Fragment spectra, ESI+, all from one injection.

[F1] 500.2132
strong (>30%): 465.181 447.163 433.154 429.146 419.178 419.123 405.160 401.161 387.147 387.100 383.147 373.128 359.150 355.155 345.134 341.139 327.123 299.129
Tentative composition C23H34NO11+. RT = 5.2 min

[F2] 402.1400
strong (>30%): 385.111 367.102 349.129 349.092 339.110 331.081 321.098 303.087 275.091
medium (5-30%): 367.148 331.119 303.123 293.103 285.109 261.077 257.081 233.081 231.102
Likely formula C17H20O10 ([M+NH4]+, ion C17H24NO10+). Estimated probability 0.95. RT = 0.7 min.
Fragment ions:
231.102: C14H15O3+ (loss of C3H9NO7)
233.081: C13H13O4+ (loss of C4H11NO6)
257.081: C15H13O4+ (loss of C2H11NO6)
261.077: C14H13O5+ (loss of C3H11NO5)
275.091: C15H15O5+ (loss of C2H9NO5)
293.103: C15H17O6+ (loss of C2H7NO4)
303.087: C16H15O6+ (loss of CH9NO4)
321.098: C16H17O7+ (loss of CH7NO3)
331.081: C17H15O7+ (loss of H9NO3)
349.092: C17H17O8+ (loss of 2 H2O + NH3)

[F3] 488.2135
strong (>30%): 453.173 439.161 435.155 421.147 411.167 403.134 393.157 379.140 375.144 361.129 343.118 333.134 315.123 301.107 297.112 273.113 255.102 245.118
Likely formula C22H30O11 ([M+NH4]+, ion C22H34NO11+). RT = 6.4 min

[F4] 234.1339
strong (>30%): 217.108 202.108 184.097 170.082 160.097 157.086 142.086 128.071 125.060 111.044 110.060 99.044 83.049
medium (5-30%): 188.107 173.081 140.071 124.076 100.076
[M+H]+ of C10H19NO5; a weak lead is N-(4-hydroxy-2,5-dimethoxy-6-methyloxan-3-yl)acetamide, COC1OC(C)C(OC)C(O)C1NC(C)=O or something close to it. Class: Organooxygen compounds. Estimated probability 0.50. RT = 1.9 min.
Fragment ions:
83.049: C5H7O+ (loss of C5H13NO4)
99.044: C5H7O2+ (loss of C5H13NO3)
100.076: C5H10NO+ (loss of C5H10O4)
110.060: C6H8NO+ (loss of C4H12O4)
111.044: C6H7O2+ (loss of C4H13NO3)
124.076: C7H10NO+ (loss of C3H10O4)
125.060: C7H9O2+ (loss of C3H11NO3)
128.071: C6H10NO2+ (loss of C4H10O3)
140.071: C7H10NO2+ (loss of C3H10O3)
142.086: C7H12NO2+ (loss of C3H8O3)
157.086: C8H13O3+ (loss of C2H7NO2)
160.097: C7H14NO3+ (loss of C3H6O2)
170.082: C8H12NO3+ (loss of C2H8O2)
173.081: C8H13O4+ (loss of C2H7NO)
184.097: C9H14NO3+ (loss of CH6O2)
202.108: C9H16NO4+ (loss of CH4O)
217.108: C10H17O5+ (loss of NH3)

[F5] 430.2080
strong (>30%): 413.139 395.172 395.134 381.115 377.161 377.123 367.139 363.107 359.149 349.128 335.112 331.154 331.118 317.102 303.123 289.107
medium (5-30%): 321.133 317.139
Likely formula C20H28O9 ([M+NH4]+, ion C20H32NO9+). Estimated probability 0.76. RT = 4.6 min.
Fragment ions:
303.123: C17H19O5+ (loss of C3H13NO4)
317.102: C17H17O6+ (loss of C3H15NO3)
317.139: C18H21O5+ (loss of C2H11NO4)
321.133: C17H21O6+ (loss of C3H11NO3)
331.118: C18H19O6+ (loss of C2H13NO3)
331.154: C19H23O5+ (loss of CH9NO4)
335.112: C17H19O7+ (loss of C3H13NO2)
349.128: C18H21O7+ (loss of C2H11NO2)
359.149: C20H23O6+ (loss of H9NO3)
367.139: C18H23O8+ (loss of C2H9NO)
377.161: C20H25O7+ (loss of 2 H2O + NH3)

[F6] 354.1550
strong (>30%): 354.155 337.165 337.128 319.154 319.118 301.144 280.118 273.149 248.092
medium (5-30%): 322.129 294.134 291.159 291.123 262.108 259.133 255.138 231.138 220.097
Composition C17H24NO7+; not identified further. Estimated probability 0.95. RT = 5.6 min.
Fragment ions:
220.097: C12H14NO3+ (loss of C5H10O4)
231.138: C15H19O2+ (loss of C2H5NO5)
248.092: C13H14NO4+ (loss of C4H10O3)
259.133: C16H19O3+ (loss of CH5NO4)
262.108: C14H16NO4+ (loss of C3H8O3)
280.118: C14H18NO5+ (loss of C3H6O2)
291.123: C16H19O5+ (loss of CH5NO2)
294.134: C15H20NO5+ (loss of C2H4O2)
319.118: C17H19O6+ (loss of H2O + NH3)
322.129: C16H20NO6+ (loss of CH4O)
337.128: C17H21O7+ (loss of NH3)
354.155: C17H24NO7+ (precursor)

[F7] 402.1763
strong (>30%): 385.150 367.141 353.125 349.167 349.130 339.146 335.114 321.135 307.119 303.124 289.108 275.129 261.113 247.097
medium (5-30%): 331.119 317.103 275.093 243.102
Likely formula C18H24O9 ([M+NH4]+, ion C18H28NO9+). Estimated probability 1.00. RT = 4.6 min.
Fragment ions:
243.102: C15H15O3+ (loss of C3H13NO6)
261.113: C15H17O4+ (loss of C3H11NO5)
275.129: C16H19O4+ (loss of C2H9NO5)
289.108: C16H17O5+ (loss of C2H11NO4)
303.124: C17H19O5+ (loss of CH9NO4)
317.103: C17H17O6+ (loss of CH11NO3)
331.119: C18H19O6+ (loss of H9NO3)
349.130: C18H21O7+ (loss of 2 H2O + NH3)
385.150: C18H25O9+ (loss of NH3)

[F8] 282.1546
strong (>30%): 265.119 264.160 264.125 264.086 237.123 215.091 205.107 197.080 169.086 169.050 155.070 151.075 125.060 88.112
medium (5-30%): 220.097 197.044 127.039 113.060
Tentative composition C11H24NO7+. Estimated probability 0.76. RT = 1.2 min.
Fragment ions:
113.060: C6H9O2+ (loss of C5H15NO5)
125.060: C7H9O2+ (loss of C4H15NO5)
127.039: C6H7O3+ (loss of C5H17NO4)
151.075: C9H11O2+ (loss of C2H13NO5)
155.070: C8H11O3+ (loss of C3H13NO4)
169.050: C8H9O4+ (loss of C3H15NO3)
169.086: C9H13O3+ (loss of C2H11NO4)
197.080: C10H13O4+ (loss of CH11NO3)
205.107: C9H17O5+ (loss of C2H7NO2)
215.091: C10H15O5+ (loss of CH9NO2)

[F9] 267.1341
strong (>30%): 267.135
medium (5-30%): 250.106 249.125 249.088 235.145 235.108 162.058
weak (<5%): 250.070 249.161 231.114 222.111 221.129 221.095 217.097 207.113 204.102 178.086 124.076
Likely formula C13H18N2O4 ([M+H]+, ion C13H19N2O4+). Estimated probability 0.72. RT = 0.7 min.
Fragment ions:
124.076: C7H10NO+ (loss of C6H9NO3)
178.086: C10H12NO2+ (loss of C3H7NO2)
204.102: C12H14NO2+ (loss of CH5NO2)
207.113: C11H15N2O2+ (loss of C2H4O2)
217.097: C12H13N2O2+ (loss of CH6O2)
221.129: C12H17N2O2+ (loss of CH2O2)
231.114: C13H15N2O2+ (loss of 2 H2O)
235.108: C12H15N2O3+ (loss of CH4O)
249.125: C13H17N2O3+ (loss of H2O)
267.135: C13H19N2O4+ (precursor)

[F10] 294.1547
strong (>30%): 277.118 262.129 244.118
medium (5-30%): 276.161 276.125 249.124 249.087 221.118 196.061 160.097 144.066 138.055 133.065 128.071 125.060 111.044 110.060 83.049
Likely formula C12H23NO7 ([M+H]+, ion C12H24NO7+). Estimated probability 0.87. RT = 1.3 min.
Fragment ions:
83.049: C5H7O+
110.060: C6H8NO+ (loss of C6H16O6)
111.044: C6H7O2+ (loss of C6H17NO5)
125.060: C7H9O2+ (loss of C5H15NO5)
128.071: C6H10NO2+ (loss of C6H14O5)
133.065: C9H9O+ (loss of C3H15NO6)
138.055: C7H8NO2+ (loss of C5H16O5)
144.066: C6H10NO3+ (loss of C6H14O4)
160.097: C7H14NO3+ (loss of C5H10O4)
196.061: C9H10NO4+ (loss of C3H14O3)
244.118: C11H18NO5+ (loss of CH6O2)
262.129: C11H20NO6+ (loss of CH4O)

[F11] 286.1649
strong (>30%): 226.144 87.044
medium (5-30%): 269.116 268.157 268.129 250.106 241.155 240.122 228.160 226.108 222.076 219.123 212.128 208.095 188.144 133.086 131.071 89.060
Likely formula C14H23NO5 ([M+H]+, ion C14H24NO5+). Estimated probability 0.73. RT = 0.7 min.
Structure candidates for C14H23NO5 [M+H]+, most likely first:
CCOC(=O)C1CC2CC(O)CCC2CN1C(=O)OC: 45%
not listed: 55%
Fragment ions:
87.044: C4H7O2+ (loss of C10H17NO3)
89.060: C4H9O2+ (loss of C10H15NO3)
131.071: C6H11O3+ (loss of C8H13NO2)
133.086: C6H13O3+ (loss of C8H11NO2)
188.144: C13H18N+ (loss of CH6O5)
212.128: C11H18NO3+ (loss of C3H6O2)
219.123: C10H19O5+ (loss of C4H5N)
226.108: C11H16NO4+ (loss of C3H8O)
226.144: C12H20NO3+ (loss of C2H4O2)
228.160: C12H22NO3+ (loss of C2H2O2)

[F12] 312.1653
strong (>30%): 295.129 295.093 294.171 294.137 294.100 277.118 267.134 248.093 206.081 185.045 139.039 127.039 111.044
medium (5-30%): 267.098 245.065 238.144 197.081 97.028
Fragments with one fitting formula: 111.044 C6H7O2+, 97.028 C5H5O2+. RT = 1.5 min

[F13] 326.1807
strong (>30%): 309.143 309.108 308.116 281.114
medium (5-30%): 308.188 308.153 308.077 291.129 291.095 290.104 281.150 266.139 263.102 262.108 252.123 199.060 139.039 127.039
No confident match or formula. RT = 1.6 min

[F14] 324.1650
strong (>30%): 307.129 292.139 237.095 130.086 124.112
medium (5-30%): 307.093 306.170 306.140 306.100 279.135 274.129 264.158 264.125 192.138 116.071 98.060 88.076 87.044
Likely formula C13H25NO8 ([M+H]+, ion C13H26NO8+). A better scan would help confirm this. Estimated probability 0.85. RT = 0.7 min.
Fragment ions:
87.044: C4H7O2+
88.076: C4H10NO+
98.060: C5H8NO+
116.071: C5H10NO2+
124.112: C8H14N+
130.086: C6H12NO2+ (loss of C7H14O6)
192.138: C12H18NO+ (loss of CH8O7)
274.129: C12H20NO6+ (loss of CH6O2)
292.139: C12H22NO7+ (loss of CH4O)

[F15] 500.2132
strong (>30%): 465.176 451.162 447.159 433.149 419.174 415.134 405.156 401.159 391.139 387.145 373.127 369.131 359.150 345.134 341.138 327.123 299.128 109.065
Composition C23H34NO11+; not identified further. RT = 5.7 min

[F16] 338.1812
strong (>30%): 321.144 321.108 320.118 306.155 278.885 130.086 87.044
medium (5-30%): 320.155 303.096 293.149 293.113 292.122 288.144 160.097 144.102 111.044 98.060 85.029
Likely formula C14H27NO8 ([M+H]+, ion C14H28NO8+). Class: Organooxygen compounds. A better scan would help confirm this. Estimated probability 0.92. RT = 1.9 min.
Fragment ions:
85.029: C4H5O2+
87.044: C4H7O2+
98.060: C5H8NO+
111.044: C6H7O2+
130.086: C6H12NO2+
144.102: C7H14NO2+ (loss of C7H14O6)
160.097: C7H14NO3+ (loss of C7H14O5)
288.144: C13H22NO6+ (loss of CH6O2)
306.155: C13H24NO7+ (loss of CH4O)

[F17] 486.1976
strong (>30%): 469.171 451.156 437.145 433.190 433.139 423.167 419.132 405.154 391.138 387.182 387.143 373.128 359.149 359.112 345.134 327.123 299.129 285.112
Composition C22H32NO11+; not identified further. A better scan would help confirm this. Estimated probability 0.98. RT = 5.3 min.
Fragment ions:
327.123: C19H19O5+ (loss of C3H13NO6)
345.134: C19H21O6+ (loss of C3H11NO5)
359.112: C19H19O7+ (loss of C3H13NO4)
359.149: C20H23O6+ (loss of C2H9NO5)
373.128: C20H21O7+ (loss of C2H11NO4)
405.154: C21H25O8+ (loss of CH7NO3)
423.167: C21H27O9+ (loss of CH5NO2)
437.145: C21H25O10+ (loss of CH7NO)
469.171: C22H29O11+ (loss of NH3)

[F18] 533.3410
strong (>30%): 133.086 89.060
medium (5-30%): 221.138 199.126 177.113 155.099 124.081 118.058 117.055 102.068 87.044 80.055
Fragments with one fitting formula: 133.086 C6H13O3+, 117.055 C5H9O3+, 89.060 C4H9O2+, 87.044 C4H7O2+. Often a marker: 133.086 (polyethylene glycol unit), 89.060 (polyethylene glycol unit); isomers are possible. RT = 5.5 min

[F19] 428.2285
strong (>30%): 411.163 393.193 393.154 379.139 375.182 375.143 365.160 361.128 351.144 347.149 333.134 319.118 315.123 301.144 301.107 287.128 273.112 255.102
Likely formula C21H30O8 ([M+NH4]+, ion C21H34NO8+). Some main peaks are unassigned, so the spectrum may be mixed. RT = 6.2 min

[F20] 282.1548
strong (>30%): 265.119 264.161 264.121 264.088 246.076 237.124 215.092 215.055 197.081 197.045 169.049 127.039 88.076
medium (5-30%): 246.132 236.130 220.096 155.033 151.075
Tentative composition C11H24NO7+. A better scan would help confirm this. RT = 1.6 min

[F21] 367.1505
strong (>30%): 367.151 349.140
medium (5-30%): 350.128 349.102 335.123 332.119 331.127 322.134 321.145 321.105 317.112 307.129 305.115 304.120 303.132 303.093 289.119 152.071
Tentative composition C17H23N2O7+. Another ion of the same compound would help confirm this. Estimated probability 0.69. RT = 2.5 min.
Fragment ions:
152.071: C8H10NO2+
289.119: C15H17N2O4+ (loss of C2H6O3)
303.132: C13H21NO7+•
307.129: C15H19N2O5+ (loss of C2H4O2)
321.145: C16H21N2O5+ (loss of CH2O2)
335.123: C16H19N2O6+ (loss of CH4O)
349.140: C17H21N2O6+ (loss of H2O)
367.151: C17H23N2O7+ (precursor)

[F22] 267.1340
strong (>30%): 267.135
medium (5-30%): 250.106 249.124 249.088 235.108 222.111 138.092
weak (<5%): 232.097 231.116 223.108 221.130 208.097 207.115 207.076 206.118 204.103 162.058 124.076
Likely formula C13H18N2O4 ([M+H]+, ion C13H19N2O4+). Estimated probability 0.72. RT = 2.0 min.
Fragment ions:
124.076: C7H10NO+ (loss of C6H9NO3)
138.092: C8H12NO+ (loss of C5H7NO3)
204.103: C12H14NO2+ (loss of CH5NO2)
206.118: C12H16NO2+ (loss of CH3NO2)
207.076: C10H11N2O3+ (loss of C3H8O)
208.097: C11H14NO3+ (loss of C2H5NO)
223.108: C11H15N2O3+ (loss of C2H4O)
232.097: C13H14NO3+ (loss of H2O + NH3)
235.108: C12H15N2O3+ (loss of CH4O)
249.124: C13H17N2O3+ (loss of H2O)
267.135: C13H19N2O4+ (precursor)

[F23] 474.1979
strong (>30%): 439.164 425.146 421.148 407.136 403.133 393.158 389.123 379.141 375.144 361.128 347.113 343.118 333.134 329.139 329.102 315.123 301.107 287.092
Likely formula C21H28O11 ([M+NH4]+, ion C21H32NO11+). Estimated probability 0.90. RT = 4.8 min.
Fragment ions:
315.123: C18H19O5+ (loss of C3H13NO6)
329.102: C18H17O6+ (loss of C3H15NO5)
329.139: C19H21O5+ (loss of C2H11NO6)
333.134: C18H21O6+ (loss of C3H11NO5)
343.118: C19H19O6+ (loss of C2H13NO5)
347.113: C18H19O7+ (loss of C3H13NO4)
361.128: C19H21O7+ (loss of C2H11NO4)
375.144: C20H23O7+ (loss of CH9NO4)
389.123: C20H21O8+ (loss of CH11NO3)
425.146: C20H25O10+ (loss of CH7NO)

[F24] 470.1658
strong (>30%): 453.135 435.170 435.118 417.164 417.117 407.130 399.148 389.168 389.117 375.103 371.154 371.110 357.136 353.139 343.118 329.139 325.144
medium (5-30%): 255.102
Tentative composition C21H28NO11+. RT = 3.9 min

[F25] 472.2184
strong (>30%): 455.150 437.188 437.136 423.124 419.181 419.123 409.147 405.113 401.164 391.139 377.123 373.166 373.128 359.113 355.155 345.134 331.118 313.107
Likely formula C22H30O10 ([M+NH4]+, ion C22H34NO10+). RT = 4.8 min

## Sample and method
Source given for the study: Ocean Environmental Samples
Mass spectrometer: Q Exactive
Method: Q Exactive
Title: 220420 EcoHABMBARI0421 EnvMetabOrbi
